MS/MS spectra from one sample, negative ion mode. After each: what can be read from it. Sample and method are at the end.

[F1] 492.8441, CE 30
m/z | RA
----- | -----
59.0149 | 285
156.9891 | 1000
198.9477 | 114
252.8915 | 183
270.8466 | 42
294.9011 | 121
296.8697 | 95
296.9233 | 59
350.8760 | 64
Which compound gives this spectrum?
Reads as inorganic or metal-containing ion. Estimated probability 0.80. Eluted at 5.5 min.

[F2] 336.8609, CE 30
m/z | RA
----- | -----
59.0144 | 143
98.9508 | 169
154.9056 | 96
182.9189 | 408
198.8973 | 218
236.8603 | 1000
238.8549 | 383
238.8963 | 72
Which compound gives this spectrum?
Reads as inorganic or metal-containing ion. Estimated probability 0.80. The spectrum may be mixed. Eluted at 5.4 min.

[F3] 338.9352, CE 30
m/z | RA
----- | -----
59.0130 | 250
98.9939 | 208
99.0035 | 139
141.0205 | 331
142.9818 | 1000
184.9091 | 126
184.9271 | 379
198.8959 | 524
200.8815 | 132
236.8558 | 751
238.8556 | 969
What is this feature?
Reads as inorganic or metal-containing ion. A better scan would help confirm this. Estimated probability 0.77. The spectrum may be mixed. Eluted at 5.4 min.

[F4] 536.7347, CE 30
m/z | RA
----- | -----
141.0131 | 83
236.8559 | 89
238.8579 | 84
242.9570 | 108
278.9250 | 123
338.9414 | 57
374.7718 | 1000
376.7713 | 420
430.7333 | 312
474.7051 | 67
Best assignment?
Reads as inorganic or metal-containing ion. Estimated probability 0.80. Eluted at 5.4 min.

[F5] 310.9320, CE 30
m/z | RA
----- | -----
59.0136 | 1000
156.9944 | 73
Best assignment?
Probably not a sample metabolite as such: salt cluster ion, C4H10O9PK2-. A better scan would help confirm this. Estimated probability 0.94. Eluted at 5.5 min.

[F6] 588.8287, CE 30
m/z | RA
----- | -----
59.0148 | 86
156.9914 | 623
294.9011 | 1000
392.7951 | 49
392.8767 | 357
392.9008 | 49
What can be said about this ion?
Probably not a sample metabolite as such: salt cluster ion, C8H7O14ClF3Na4K2-. Estimated probability 0.64. Eluted at 5.5 min.

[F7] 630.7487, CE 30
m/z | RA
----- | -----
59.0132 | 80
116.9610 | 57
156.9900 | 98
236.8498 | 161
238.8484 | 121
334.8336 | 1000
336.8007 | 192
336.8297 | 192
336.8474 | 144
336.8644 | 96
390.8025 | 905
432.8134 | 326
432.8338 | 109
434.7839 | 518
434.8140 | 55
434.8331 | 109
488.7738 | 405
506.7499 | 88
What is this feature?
Reads as inorganic or metal-containing ion. A better scan would help confirm this. Estimated probability 0.77. Eluted at 5.5 min.

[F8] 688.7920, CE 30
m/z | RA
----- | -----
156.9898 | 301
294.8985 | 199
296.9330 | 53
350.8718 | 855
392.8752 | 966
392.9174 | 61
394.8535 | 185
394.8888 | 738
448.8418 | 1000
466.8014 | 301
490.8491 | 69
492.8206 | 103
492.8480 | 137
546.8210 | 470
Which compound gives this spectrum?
Reads as inorganic or metal-containing ion. Estimated probability 0.80. Eluted at 5.5 min.

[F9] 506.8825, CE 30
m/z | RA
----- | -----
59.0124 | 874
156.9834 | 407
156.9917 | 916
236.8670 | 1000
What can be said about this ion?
Probably not a sample metabolite as such: salt cluster ion, C4H6O13F6P2Na3-. A better scan would help confirm this. Estimated probability 0.76. Eluted at 5.4 min.

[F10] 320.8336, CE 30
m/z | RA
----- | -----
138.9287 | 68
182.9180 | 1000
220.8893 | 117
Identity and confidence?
Reads as inorganic or metal-containing ion. Estimated probability 0.80. Eluted at 5.4 min.

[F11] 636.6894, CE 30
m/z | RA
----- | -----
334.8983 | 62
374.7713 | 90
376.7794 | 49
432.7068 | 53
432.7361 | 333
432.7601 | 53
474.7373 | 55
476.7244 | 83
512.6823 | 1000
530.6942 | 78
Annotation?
Reads as inorganic or metal-containing ion. A better scan would help confirm this. Estimated probability 0.78. Eluted at 5.5 min.

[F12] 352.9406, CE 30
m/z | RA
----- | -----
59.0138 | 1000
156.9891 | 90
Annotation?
Probably not a sample metabolite as such: salt cluster ion, C6H12O10PK2-. Estimated probability 0.96. The spectrum may be mixed. Eluted at 5.4 min.

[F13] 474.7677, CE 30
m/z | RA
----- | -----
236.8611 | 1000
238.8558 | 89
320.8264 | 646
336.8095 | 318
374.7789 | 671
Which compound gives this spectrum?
Reads as inorganic or metal-containing ion. Estimated probability 0.80. Eluted at 5.4 min.

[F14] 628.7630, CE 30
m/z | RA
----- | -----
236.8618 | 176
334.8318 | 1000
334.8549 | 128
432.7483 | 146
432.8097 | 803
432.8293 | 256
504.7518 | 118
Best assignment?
Reads as inorganic or metal-containing ion. A better scan would help confirm this. Estimated probability 0.78. Eluted at 5.5 min.

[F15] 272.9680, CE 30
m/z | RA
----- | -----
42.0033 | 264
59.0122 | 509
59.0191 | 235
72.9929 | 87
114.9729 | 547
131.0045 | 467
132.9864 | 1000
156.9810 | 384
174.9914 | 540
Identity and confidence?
Precursor loses H3PO4 to 174.9914. Fragments with one fitting formula: 72.9929 C2HO3-, 59.0122 C2H3O2-. Candidate ion formulas, none certain: C4H7N2O8P2-, score 0.09. Eluted at 5.4 min.

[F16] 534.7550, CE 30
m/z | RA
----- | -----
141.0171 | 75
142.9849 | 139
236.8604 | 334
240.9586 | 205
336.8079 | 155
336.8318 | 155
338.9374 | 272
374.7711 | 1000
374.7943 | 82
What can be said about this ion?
Reads as inorganic or metal-containing ion. Estimated probability 0.80. Eluted at 5.4 min.

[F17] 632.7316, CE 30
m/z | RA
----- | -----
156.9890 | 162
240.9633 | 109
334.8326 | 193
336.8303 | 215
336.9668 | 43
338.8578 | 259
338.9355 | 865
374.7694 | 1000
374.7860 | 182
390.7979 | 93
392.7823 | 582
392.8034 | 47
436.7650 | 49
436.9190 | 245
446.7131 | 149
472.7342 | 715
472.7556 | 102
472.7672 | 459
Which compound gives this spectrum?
Reads as inorganic or metal-containing ion. A better scan would help confirm this. Estimated probability 0.78. Eluted at 5.5 min.

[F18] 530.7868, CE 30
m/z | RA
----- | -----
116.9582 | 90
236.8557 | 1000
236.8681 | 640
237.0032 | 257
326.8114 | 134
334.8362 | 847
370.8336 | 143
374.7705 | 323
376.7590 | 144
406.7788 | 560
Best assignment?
Reads as inorganic or metal-containing ion. A better scan would help confirm this. Estimated probability 0.78. Eluted at 5.5 min.

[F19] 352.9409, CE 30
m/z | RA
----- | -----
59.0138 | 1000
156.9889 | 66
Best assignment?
Probably not a sample metabolite as such: salt cluster ion, C6H12O10PK2-. Estimated probability 0.96. The spectrum may be mixed. Eluted at 5.5 min.

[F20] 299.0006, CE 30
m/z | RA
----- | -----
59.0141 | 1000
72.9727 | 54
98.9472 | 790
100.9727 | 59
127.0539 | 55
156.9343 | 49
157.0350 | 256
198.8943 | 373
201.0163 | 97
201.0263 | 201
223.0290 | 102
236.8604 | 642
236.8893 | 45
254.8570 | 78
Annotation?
Fragments with one fitting formula: 59.0141 C2H3O2-. The spectrum may be mixed. Eluted at 5.4 min.

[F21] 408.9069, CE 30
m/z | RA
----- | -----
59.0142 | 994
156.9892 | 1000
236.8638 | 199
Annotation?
Probably not a sample metabolite as such: salt cluster ion, C5H8O14SNa2K-. A better scan would help confirm this. Estimated probability 0.79. Eluted at 5.5 min.

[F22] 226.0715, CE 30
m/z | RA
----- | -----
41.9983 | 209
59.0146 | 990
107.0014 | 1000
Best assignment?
Best ion formula, uncertain: C10H12NO5-. Estimated probability 0.61. Eluted at 5.4 min.
Annotated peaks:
  59.0146 C2H3O2-
  41.9983 CNO-

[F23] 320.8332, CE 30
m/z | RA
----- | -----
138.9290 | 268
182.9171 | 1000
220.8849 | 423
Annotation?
Reads as inorganic or metal-containing ion. Estimated probability 0.80. Eluted at 5.4 min.

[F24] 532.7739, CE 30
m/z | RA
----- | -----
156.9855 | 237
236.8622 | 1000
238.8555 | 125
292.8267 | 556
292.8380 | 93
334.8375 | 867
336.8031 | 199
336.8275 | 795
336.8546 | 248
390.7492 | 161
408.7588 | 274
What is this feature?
Reads as inorganic or metal-containing ion. A better scan would help confirm this. Estimated probability 0.77. Eluted at 5.4 min.

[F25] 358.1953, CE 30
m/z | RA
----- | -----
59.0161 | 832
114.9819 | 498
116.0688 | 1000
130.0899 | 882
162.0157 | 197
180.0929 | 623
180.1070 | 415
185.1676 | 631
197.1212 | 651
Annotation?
Composition C16H28N3O6-; not identified further. A better scan would help confirm this. Eluted at 5.4 min.

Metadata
MS platform: ABI Sciex 6600 TripleTOF
Study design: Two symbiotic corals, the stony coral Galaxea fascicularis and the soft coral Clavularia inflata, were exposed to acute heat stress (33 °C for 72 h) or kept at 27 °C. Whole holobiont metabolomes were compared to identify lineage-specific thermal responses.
Preparation in this study: Frozen holobiont ground, extracted with methanol/acetonitrile/water (2:2:1), dried, reconstituted in acetonitrile/water; HILIC (BEH Amide) LC-MS/MS on TripleTOF 6600, IDA, positive and negative modes.
Sample metadata: method: HILIC, negative mode; run type: pooled QC; sample source: holobiont; material: Holobiont
Study: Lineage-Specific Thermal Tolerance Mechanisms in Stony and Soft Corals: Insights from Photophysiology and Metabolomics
